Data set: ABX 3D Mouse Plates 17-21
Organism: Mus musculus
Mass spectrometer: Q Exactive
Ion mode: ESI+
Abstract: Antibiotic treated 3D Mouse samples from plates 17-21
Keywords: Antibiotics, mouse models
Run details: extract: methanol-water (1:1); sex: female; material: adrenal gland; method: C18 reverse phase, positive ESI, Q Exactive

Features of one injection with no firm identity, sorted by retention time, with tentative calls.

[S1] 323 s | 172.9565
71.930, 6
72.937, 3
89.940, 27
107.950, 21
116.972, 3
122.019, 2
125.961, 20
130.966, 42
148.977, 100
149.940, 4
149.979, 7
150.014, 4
Likely inorganic or metal-containing ion.

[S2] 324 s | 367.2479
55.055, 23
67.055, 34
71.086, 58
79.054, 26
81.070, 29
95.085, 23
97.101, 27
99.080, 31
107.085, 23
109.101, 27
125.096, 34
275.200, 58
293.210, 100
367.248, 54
Tentatively the lipid MG 18:3;O2 (C21H36O6, [M+H-H2O]+).

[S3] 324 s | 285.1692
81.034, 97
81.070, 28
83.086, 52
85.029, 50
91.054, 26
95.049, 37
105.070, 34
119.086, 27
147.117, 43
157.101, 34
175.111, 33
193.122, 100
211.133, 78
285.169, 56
Likely formula C15H24O5 ([M+H]+, ion C15H25O5+). Class: Fatty Acyls.
Possible structures for C15H24O5 [M+H]+ (probability): O=C(CCCCCCCc1ccco1)OCC(O)CO (in silico): 0.11; CCC=CCC1C(=O)CCC1CC(=O)OCC(O)CO: 0.10; not listed: 0.79
